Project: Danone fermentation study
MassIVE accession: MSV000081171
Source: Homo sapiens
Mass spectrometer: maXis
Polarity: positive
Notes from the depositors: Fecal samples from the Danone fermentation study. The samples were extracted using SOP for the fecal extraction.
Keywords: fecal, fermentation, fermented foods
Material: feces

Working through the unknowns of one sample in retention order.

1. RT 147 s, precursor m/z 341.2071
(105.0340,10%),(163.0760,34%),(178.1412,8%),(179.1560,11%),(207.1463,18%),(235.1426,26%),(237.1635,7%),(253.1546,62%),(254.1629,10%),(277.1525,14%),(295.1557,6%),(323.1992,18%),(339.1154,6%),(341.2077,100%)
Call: Best ion formula, uncertain: C17H29N2O5+. Confidence 0.62.
Chance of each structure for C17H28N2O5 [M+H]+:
COCCOCOc1c(C(C)(C)C)nc(C(=O)O)nc1C(C)(C)C, p=0.20
not listed, p=0.80
Peak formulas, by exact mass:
341.2077 = precursor
254.1629 = C13H22N2O3+•
253.1546 = C13H21N2O3+
235.1426 = C13H19N2O2+
163.0760 = C10H11O2+
105.0340 = C7H5O+

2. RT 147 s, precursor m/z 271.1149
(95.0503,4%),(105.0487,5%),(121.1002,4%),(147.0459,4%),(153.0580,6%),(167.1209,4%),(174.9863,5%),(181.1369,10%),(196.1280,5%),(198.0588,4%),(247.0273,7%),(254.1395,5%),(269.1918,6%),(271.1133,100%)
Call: Small ions: 121.1002 C9H13+. Formula: undetermined. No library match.

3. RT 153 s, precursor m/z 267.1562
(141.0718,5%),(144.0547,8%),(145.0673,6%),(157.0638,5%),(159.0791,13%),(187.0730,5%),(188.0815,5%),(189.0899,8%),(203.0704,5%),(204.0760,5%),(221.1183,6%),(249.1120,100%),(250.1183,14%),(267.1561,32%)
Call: Ion formula C13H24NaO4+; adduct and structure open. A better scan would help confirm this. Much of the strong signal is not assigned to this ion.

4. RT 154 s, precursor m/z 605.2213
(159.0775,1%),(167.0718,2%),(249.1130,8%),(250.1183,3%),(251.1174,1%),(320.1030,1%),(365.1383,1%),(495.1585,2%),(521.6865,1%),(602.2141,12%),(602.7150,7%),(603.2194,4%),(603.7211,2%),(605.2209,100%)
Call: Ion formula C28H38NaO13+; adduct and structure open.

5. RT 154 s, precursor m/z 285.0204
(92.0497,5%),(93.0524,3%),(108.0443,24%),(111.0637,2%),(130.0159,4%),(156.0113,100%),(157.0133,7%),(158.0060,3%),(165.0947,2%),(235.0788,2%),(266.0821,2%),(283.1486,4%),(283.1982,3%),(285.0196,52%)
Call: [M+H]+ of C10H9ClN4O2S, probably Sulfachloropyridazine, Nc1ccc(S(=O)(=O)Nc2ccc(Cl)nn2)cc1. Confidence 0.88.
Chance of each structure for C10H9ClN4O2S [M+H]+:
Sulfachloropyridazine, Nc1ccc(S(=O)(=O)Nc2ccc(Cl)nn2)cc1, p=0.88
Sulfaclozine, Nc1ccc(S(=O)(=O)Nc2cncc(Cl)n2)cc1, p=0.04
not listed, p=0.08
Peak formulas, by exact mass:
285.0196 = precursor
156.0113 = C6H6NO2S+ from *S(=O)(=O)c1ccc(N)cc1
108.0443 = C6H6NO+
92.0497 = C6H6N+ from *c1ccc(N)cc1

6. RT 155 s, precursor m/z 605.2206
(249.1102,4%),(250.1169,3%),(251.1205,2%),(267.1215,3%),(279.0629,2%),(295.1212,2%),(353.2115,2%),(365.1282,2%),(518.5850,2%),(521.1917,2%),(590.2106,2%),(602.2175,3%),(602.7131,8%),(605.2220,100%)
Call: Best ion formula, uncertain: C28H38NaO13+. A better scan would help confirm this.

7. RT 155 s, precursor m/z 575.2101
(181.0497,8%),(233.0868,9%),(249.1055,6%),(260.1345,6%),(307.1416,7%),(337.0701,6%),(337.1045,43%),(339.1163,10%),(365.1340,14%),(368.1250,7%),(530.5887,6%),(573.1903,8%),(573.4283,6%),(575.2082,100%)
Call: Best ion formula, uncertain: C27H36NaO12+. A better scan would help confirm this.

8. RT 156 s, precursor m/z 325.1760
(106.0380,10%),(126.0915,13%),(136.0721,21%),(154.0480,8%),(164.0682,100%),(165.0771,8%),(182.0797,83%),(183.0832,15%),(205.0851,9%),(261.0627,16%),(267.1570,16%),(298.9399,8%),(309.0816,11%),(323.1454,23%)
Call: Best ion formula, uncertain: C16H25N2O5+.

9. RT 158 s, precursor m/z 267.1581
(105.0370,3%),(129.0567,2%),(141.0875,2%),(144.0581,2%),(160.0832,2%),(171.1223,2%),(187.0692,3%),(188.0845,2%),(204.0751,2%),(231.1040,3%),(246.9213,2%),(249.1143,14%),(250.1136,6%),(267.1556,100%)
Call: Formula: undetermined. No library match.

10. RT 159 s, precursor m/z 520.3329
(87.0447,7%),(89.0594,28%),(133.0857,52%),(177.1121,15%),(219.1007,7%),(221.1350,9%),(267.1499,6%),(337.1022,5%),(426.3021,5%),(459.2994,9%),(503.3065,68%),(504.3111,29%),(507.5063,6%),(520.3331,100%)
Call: [M+NH4]+ of C22H46O12, probably undecaethylene glycol, OCCOCCOCCOCCOCCOCCOCCOCCOCCOCCOCCO. Likely class: Organooxygen compounds. Confidence 0.81.
Chance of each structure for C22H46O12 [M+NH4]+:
undecaethylene glycol, OCCOCCOCCOCCOCCOCCOCCOCCOCCOCCOCCO, p=0.81
not listed, p=0.19
Peak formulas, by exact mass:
520.3331 = precursor
503.3065 = C22H47O12+
219.1007 = C13H15O3+
177.1121 = C8H17O4+ from *CCOCCOCCOCCO
133.0857 = C6H13O3+ from *CCOCCOCCO
89.0594 = C4H9O2+ from *CCOCCO
87.0447 = C4H7O2+

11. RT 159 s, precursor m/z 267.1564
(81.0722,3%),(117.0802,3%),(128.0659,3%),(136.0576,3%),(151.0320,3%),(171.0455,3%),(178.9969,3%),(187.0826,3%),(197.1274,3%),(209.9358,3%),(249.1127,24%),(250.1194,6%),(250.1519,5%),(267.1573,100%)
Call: Best ion formula, uncertain: C13H24NaO4+. A better scan would help confirm this.

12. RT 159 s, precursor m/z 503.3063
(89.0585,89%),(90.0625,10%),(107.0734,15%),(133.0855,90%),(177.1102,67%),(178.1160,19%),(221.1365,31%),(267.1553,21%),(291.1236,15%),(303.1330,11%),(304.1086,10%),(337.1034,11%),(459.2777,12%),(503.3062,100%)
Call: [M+H]+ of C22H46O12, probably undecaethylene glycol, OCCOCCOCCOCCOCCOCCOCCOCCOCCOCCOCCO.

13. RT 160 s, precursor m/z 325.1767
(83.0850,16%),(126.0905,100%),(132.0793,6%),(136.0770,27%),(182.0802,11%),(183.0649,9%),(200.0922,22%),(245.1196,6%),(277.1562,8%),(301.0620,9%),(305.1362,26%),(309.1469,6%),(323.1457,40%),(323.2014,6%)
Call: C16H25N2O5+; most likely C16H24N2O5 as [M+H]+. No structure assigned. A better scan would help confirm this. Confidence 0.79.
Peak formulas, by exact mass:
200.0922 = C9H14NO4+
183.0649 = C9H11O4+
182.0802 = C9H12NO3+
126.0905 = C7H12NO+
83.0850 = C6H11+

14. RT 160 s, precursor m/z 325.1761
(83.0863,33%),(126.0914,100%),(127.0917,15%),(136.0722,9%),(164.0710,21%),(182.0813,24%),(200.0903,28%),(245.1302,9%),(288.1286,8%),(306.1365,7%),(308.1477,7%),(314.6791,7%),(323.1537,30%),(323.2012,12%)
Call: C16H25N2O5+; most likely C16H24N2O5 as [M+H]+. No structure assigned. A better scan would help confirm this. Confidence 0.80.
Peak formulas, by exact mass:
308.1477 = C16H22NO5+
200.0903 = C9H14NO4+
182.0813 = C9H12NO3+
164.0710 = C9H10NO2+
126.0914 = C7H12NO+
83.0863 = C6H11+

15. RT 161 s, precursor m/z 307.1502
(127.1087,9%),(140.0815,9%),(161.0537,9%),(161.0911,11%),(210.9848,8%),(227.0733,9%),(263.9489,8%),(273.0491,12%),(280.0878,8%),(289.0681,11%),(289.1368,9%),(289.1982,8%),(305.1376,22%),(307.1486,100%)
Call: Precursor loses C6H10O4 to 161.0911. Small ions: 161.0911 C6H13N2O3+, 140.0815 C6H10N3O+. Formula: undetermined. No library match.

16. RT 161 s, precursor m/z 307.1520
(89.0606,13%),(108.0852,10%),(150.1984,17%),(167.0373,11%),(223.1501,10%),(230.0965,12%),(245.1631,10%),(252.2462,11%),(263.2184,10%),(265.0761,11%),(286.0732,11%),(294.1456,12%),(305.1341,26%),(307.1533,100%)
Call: Best ion formula, uncertain: C15H24NaO5+. A better scan would help confirm this.

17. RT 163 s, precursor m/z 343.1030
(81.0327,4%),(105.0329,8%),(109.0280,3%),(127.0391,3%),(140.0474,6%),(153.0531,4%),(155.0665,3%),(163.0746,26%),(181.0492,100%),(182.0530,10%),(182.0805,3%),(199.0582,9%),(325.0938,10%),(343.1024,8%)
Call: [M+H-H2O]+ of C15H20O10; a weak lead is COc1cc(C(=O)OCC2OC(O)C(O)C(O)C2O)cc(OC)c1O or something close to it. Confidence 0.53.
Chance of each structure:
COc1cc(C(=O)OCC2OC(O)C(O)C(O)C2O)cc(OC)c1O as [M+H-H2O]+, p=0.53
Benzoic acid + 1O, 2MeO, O-Hex, COc1cc(C(=O)OC2OC(CO)C(O)C(O)C2O)cc(OC)c1O as [M+H-H2O]+, p=0.09
COc1cc2cc(OC)c1OC1OC(COC2=O)C(O)C(O)C1O as [M+H]+, p=0.03
not listed, p=0.35
Peak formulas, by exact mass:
343.1024 = precursor
181.0492 = C9H9O4+
163.0746 = C10H11O2+
105.0329 = C7H5O+
81.0327 = C5H5O+

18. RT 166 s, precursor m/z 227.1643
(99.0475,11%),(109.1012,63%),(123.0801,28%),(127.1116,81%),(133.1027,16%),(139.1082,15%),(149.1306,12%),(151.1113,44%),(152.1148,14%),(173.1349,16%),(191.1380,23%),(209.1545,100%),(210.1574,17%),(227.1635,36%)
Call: C13H23O3+; most likely C13H22O3 as [M+H]+. No structure assigned. A better scan would help confirm this. Confidence 0.90.
Peak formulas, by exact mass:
227.1635 = precursor
209.1545 = C13H21O2+
151.1113 = C10H15O+
127.1116 = C8H15O+
123.0801 = C8H11O+
109.1012 = C8H13+

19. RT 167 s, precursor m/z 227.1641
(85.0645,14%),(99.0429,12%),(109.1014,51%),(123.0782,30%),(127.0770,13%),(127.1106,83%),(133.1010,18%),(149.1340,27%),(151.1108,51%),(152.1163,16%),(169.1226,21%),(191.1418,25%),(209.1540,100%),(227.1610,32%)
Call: C13H23O3+; most likely C13H22O3 as [M+H]+. No structure assigned. A better scan would help confirm this. Confidence 0.90.
Peak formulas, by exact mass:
209.1540 = C13H21O2+
191.1418 = C13H19O+
169.1226 = C10H17O2+
151.1108 = C10H15O+
133.1010 = C10H13+
127.1106 = C8H15O+
109.1014 = C8H13+
85.0645 = C5H9O+

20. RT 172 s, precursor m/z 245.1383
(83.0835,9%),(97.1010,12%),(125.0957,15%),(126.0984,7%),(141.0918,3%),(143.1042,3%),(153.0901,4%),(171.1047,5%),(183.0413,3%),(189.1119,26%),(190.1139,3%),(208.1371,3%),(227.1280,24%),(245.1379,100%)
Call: Ion formula C12H21O5+; adduct and structure open. A better scan would help confirm this. Confidence 0.95.
Peak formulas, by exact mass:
245.1379 = precursor
227.1280 = C12H19O4+
189.1119 = C9H17O4+
153.0901 = C9H13O2+
125.0957 = C8H13O+
97.1010 = C7H13+

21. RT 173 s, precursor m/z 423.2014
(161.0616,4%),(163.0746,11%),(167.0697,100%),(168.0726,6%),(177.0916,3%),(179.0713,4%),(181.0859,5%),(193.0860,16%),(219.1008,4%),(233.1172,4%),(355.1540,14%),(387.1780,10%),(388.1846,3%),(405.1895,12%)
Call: [M+H]+ of C22H30O8; best candidate, uncertain: 5,5'-Dimethoxysecoisolariciresinol, COc1cc(CC(CO)C(CO)Cc2cc(OC)c(O)c(OC)c2)cc(OC)c1O. Confidence 0.58.
Chance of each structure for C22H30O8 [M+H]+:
5,5'-Dimethoxysecoisolariciresinol, COc1cc(CC(CO)C(CO)Cc2cc(OC)c(O)c(OC)c2)cc(OC)c1O, p=0.58
not listed, p=0.42
Peak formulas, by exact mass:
405.1895 = C22H29O7+
387.1780 = C22H27O6+
355.1540 = C21H23O5+
219.1008 = C13H15O3+
193.0860 = C11H13O3+
181.0859 = C10H13O3+
167.0697 = C9H11O3+
163.0746 = C10H11O2+

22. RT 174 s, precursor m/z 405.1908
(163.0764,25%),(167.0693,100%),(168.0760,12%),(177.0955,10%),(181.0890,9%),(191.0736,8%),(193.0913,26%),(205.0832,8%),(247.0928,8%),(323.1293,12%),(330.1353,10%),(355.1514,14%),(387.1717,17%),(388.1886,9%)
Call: Ion formula C22H29O7+; adduct and structure open.

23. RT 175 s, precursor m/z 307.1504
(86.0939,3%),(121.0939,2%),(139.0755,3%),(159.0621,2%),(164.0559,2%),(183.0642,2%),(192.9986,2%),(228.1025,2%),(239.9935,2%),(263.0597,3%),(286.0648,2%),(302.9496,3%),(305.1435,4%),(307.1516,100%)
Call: Best ion formula, uncertain: C15H24NaO5+. A better scan would help confirm this.

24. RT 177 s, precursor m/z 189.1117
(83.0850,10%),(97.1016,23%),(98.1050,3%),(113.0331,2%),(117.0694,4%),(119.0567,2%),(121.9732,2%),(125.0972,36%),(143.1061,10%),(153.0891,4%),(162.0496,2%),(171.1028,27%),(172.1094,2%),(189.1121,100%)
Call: Ion formula C9H17O4+; adduct and structure open. A better scan would help confirm this.

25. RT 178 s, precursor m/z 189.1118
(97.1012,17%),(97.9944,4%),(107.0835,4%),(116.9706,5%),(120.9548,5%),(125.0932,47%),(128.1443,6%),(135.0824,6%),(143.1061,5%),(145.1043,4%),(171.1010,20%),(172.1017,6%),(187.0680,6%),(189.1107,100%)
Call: [M+H]+ of C9H16O4; best candidate, uncertain: Azelaic acid, O=C(O)CCCCCCCC(=O)O.

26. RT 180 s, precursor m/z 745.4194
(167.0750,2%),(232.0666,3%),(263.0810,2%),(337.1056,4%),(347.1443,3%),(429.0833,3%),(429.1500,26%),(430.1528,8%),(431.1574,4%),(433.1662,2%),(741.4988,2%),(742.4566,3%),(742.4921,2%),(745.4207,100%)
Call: Best ion formula, uncertain: C32H66NaO17+. Another ion of the same compound would help confirm this.

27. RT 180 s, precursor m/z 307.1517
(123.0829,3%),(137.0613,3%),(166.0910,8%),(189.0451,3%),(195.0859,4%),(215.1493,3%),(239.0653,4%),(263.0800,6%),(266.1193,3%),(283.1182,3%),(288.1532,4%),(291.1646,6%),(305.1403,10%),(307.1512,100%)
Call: Best ion formula, uncertain: C15H24NaO5+. A better scan would help confirm this.

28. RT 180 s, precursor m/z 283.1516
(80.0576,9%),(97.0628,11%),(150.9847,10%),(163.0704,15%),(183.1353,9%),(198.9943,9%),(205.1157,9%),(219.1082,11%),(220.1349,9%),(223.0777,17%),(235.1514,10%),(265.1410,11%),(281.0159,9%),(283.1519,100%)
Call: Best ion formula, uncertain: C13H24NaO5+. Another ion of the same compound would help confirm this.

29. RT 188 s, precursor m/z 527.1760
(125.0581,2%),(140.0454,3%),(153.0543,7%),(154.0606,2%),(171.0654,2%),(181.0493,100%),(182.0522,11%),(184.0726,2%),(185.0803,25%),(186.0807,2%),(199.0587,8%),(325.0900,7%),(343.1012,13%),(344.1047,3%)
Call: [M+H]+ of C24H30O13; a weak lead is COc1cc(C(=O)OCC2OC(Oc3cc(OC)c(OC)c(OC)c3)C(O)C(O)C2O)cc(OC)c1O or something close to it. Likely class: Tannins. Confidence 0.53.
Chance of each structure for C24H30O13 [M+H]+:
COc1cc(C(=O)OCC2OC(Oc3cc(OC)c(OC)c(OC)c3)C(O)C(O)C2O)cc(OC)c1O, p=0.12
COc1cc(OC)c(OC2OC(COC(=O)c3cc(OC)c(O)c(OC)c3)C(O)C(O)C2O)c(OC)c1 (in silico), p=0.04
not listed, p=0.84
Peak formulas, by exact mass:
343.1012 = C15H19O9+
325.0900 = C15H17O8+
199.0587 = C9H11O5+
185.0803 = C9H13O4+
181.0493 = C9H9O4+
153.0543 = C8H9O3+
